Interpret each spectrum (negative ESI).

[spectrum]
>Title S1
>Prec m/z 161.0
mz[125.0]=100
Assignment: The ion is C6H3Cl2O-. Possibly formed in the source. tR 1927 s. CE 35.

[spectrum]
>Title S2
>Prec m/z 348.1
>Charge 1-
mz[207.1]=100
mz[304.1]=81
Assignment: [M-H]- of C16H19N3O4S; a weak lead is Ampicillin, CC1(C)SC2C(NC(=O)C(N)c3ccccc3)C(=O)N2C1C(=O)O or something close to it. A better scan would help confirm this. tR 1928 s. CE 35.
Chance of each structure for C16H19N3O4S [M-H]-: Ampicillin, CC1(C)SC2C(NC(=O)C(N)c3ccccc3)C(=O)N2C1C(=O)O, p=0.56 | CC1(C)SC2CN(NC(=O)Cc3ccccc3)C(=O)N2C1C(=O)O, p=0.06 | Penicillin T, CC1(C)SC2C(NC(=O)Cc3ccc(N)cc3)C(=O)N2C1C(=O)O, p=0.06 | cephradine, CC1=C(C(=O)O)N2C(=O)C(NC(=O)C(N)C3=CCC=CC3)C2SC1, p=0.04 | something else, p=0.28

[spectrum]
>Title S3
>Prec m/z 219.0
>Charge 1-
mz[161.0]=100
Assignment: [M-H]- of C8H6Cl2O3; best candidate, uncertain: 2,4-Dichlorophenoxyacetic acid, O=C(O)COc1ccc(Cl)cc1Cl. tR 1928 s. CE 35.

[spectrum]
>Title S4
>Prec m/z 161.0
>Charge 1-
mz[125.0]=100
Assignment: The ion is C6H3Cl2O-. Possibly formed in the source. tR 1928 s. CE 35.

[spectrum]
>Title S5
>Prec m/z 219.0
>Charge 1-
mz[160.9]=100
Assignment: Ion formula probably C8H5Cl2O3-. A better scan would help confirm this. tR 1930 s. CE 35.

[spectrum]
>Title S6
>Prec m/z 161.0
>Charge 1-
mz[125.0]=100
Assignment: Ion formula probably C6H3Cl2O-. Possibly formed in the source. tR 1930 s. CE 35.

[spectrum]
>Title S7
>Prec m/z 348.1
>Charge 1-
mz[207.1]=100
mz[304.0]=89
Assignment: [M-H]- of C16H19N3O4S; a weak lead is Ampicillin, CC1(C)SC2C(NC(=O)C(N)c3ccccc3)C(=O)N2C1C(=O)O or something close to it. A better scan would help confirm this. tR 1931 s. CE 35.
Chance of each structure for C16H19N3O4S [M-H]-: Ampicillin, CC1(C)SC2C(NC(=O)C(N)c3ccccc3)C(=O)N2C1C(=O)O, p=0.68 | Penicillin T, CC1(C)SC2C(NC(=O)Cc3ccc(N)cc3)C(=O)N2C1C(=O)O, p=0.03 | something else, p=0.29

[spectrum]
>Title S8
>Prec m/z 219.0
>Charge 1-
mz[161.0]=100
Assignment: Ion formula probably C8H5Cl2O3-. tR 1931 s. CE 35.

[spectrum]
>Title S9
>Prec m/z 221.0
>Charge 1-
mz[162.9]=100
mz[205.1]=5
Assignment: The ion is C8H5Cl2O3-. The selected precursor is its M+2 isotope peak. tR 1932 s. CE 35.

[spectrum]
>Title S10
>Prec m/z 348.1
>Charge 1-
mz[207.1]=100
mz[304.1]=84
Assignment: [M-H]- of C16H19N3O4S; a weak lead is Ampicillin, CC1(C)SC2C(NC(=O)C(N)c3ccccc3)C(=O)N2C1C(=O)O or something close to it. A better scan would help confirm this. tR 1933 s. CE 35.
Chance of each structure for C16H19N3O4S [M-H]-: Ampicillin, CC1(C)SC2C(NC(=O)C(N)c3ccccc3)C(=O)N2C1C(=O)O, p=0.68 | Penicillin T, CC1(C)SC2C(NC(=O)Cc3ccc(N)cc3)C(=O)N2C1C(=O)O, p=0.03 | something else, p=0.29

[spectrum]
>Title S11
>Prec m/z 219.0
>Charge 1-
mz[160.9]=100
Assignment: The ion is C8H5Cl2O3-. A better scan would help confirm this. tR 1933 s. CE 35.

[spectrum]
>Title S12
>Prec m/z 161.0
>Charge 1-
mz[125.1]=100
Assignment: Ion formula probably C6H3Cl2O-. Possibly formed in the source. tR 1934 s. CE 35.

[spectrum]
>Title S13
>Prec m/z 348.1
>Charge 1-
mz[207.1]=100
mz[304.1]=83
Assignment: [M-H]- of C16H19N3O4S; a weak lead is Ampicillin, CC1(C)SC2C(NC(=O)C(N)c3ccccc3)C(=O)N2C1C(=O)O or something close to it. A better scan would help confirm this. tR 1935 s. CE 35.
Chance of each structure for C16H19N3O4S [M-H]-: Ampicillin, CC1(C)SC2C(NC(=O)C(N)c3ccccc3)C(=O)N2C1C(=O)O, p=0.68 | Penicillin T, CC1(C)SC2C(NC(=O)Cc3ccc(N)cc3)C(=O)N2C1C(=O)O, p=0.03 | something else, p=0.29

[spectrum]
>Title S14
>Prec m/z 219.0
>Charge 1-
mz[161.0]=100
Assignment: Ion formula probably C8H5Cl2O3-. tR 1935 s. CE 35.

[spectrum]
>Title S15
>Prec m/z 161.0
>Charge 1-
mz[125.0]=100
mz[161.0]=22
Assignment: Ion formula probably C6H3Cl2O-. Possibly formed in the source. tR 1936 s. CE 35.

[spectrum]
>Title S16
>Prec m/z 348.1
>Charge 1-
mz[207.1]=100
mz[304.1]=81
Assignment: [M-H]- of C16H19N3O4S; a weak lead is Ampicillin, CC1(C)SC2C(NC(=O)C(N)c3ccccc3)C(=O)N2C1C(=O)O or something close to it. A better scan would help confirm this. tR 1936 s. CE 35.
Chance of each structure for C16H19N3O4S [M-H]-: Ampicillin, CC1(C)SC2C(NC(=O)C(N)c3ccccc3)C(=O)N2C1C(=O)O, p=0.68 | Penicillin T, CC1(C)SC2C(NC(=O)Cc3ccc(N)cc3)C(=O)N2C1C(=O)O, p=0.03 | something else, p=0.29

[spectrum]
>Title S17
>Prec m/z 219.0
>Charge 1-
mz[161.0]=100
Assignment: Ion formula probably C8H5Cl2O3-. A better scan would help confirm this. tR 1937 s. CE 35.

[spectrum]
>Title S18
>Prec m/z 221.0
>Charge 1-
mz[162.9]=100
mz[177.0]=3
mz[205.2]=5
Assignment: Ion formula probably C8H5Cl2O3-. The selected precursor is its M+2 isotope peak. tR 1937 s. CE 35.

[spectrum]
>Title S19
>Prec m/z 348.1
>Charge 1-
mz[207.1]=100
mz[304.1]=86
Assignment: Ion formula probably C16H18N3O4S-. A better scan would help confirm this. tR 1938 s. CE 35.

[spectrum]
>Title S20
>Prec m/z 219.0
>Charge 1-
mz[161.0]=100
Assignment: Ion formula probably C8H5Cl2O3-. A better scan would help confirm this. tR 1938 s. CE 35.

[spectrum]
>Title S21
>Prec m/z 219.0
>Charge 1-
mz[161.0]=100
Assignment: The ion is C8H5Cl2O3-. A better scan would help confirm this. tR 1940 s. CE 35.

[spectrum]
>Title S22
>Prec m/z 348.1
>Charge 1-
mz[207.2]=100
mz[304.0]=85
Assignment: Ion formula probably C16H18N3O4S-. A better scan would help confirm this. tR 1942 s. CE 35.

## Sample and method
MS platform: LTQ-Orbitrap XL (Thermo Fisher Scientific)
This injection: blank or medium control
Data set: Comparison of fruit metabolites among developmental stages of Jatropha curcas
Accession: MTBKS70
